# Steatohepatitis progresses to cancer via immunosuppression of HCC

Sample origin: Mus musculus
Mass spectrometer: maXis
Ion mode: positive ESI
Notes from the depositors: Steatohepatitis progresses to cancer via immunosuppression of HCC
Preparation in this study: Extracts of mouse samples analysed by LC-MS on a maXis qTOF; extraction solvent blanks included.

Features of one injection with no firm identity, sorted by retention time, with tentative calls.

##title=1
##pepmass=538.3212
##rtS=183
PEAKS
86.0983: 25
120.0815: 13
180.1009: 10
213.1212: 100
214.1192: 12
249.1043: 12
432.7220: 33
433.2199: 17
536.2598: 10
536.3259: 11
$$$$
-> By mass alone: 120.0815 C8H10N+. No formula scored well. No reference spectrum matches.

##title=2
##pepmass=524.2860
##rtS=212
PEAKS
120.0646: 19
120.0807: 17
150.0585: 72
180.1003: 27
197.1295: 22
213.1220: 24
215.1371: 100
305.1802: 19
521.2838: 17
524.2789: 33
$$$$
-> By mass alone: 120.0807 C8H10N+, 120.0646 C4H10NO3+. Commonly read as 120.0807 (phenylalanine immonium), though other structures fit. No formula scored well. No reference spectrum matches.

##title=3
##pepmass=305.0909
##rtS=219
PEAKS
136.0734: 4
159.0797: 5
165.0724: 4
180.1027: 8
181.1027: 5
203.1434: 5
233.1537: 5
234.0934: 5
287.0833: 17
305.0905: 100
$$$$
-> Tentative composition C18H13N2O3+. This scan alone may not settle the call.
